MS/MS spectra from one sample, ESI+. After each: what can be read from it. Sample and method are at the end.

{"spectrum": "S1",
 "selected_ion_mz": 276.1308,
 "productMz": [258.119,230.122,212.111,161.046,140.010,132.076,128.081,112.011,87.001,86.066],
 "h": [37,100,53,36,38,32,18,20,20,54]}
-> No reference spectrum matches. No formula scored well. Precursor loses H2O to 258.119. By mass alone: 128.081 C5H10N3O+. Elutes at 27 s.

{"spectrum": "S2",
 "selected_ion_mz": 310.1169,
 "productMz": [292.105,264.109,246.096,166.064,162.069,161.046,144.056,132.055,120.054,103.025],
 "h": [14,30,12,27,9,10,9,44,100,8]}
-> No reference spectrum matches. No formula scored well. Precursor loses H2O to 292.105. By mass alone: 132.055 C7H6N3+. Elutes at 30 s.

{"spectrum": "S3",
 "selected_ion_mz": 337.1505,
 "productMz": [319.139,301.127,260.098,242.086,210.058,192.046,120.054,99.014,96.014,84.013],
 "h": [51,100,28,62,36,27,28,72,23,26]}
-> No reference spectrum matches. No formula scored well. Precursor loses H2O to 319.139. Elutes at 33 s.

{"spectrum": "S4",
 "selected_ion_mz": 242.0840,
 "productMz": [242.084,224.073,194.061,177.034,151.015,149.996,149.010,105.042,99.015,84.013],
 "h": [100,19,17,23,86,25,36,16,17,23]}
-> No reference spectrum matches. No formula scored well. Precursor loses H2O to 224.073. Elutes at 38 s.

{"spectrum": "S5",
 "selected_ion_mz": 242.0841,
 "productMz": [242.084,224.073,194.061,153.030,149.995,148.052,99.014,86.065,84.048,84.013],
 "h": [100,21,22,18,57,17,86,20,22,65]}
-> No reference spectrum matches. No formula scored well. Precursor loses H2O to 224.073. Elutes at 43 s.

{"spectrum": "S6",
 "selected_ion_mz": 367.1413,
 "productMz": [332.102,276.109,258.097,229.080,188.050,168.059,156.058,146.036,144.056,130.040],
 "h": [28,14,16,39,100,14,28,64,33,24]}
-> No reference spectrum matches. No formula scored well. Precursor loses H2O + NH3 to 332.102. By mass alone: 130.040 C7H4N3+. Elutes at 51 s.

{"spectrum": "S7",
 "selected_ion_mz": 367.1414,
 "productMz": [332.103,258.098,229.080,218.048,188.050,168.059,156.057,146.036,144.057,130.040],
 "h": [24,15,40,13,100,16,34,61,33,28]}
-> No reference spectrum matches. No formula scored well. Precursor loses H2O + NH3 to 332.103. By mass alone: 130.040 C7H4N3+. Elutes at 53 s.

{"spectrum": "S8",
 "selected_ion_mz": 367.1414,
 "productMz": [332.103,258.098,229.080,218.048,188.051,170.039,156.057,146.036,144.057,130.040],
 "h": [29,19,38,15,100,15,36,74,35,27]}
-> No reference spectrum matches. No formula scored well. Precursor loses H2O + NH3 to 332.103. By mass alone: 130.040 C7H4N3+. Elutes at 54 s.

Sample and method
Organism or sample type: Amanita muscaria subsp. flavivolvata
Mass spectrometer: impact HD
Sample: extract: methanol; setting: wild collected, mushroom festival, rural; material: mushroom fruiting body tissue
Title: Mount Pisgah Mushrooms 2019 Samples
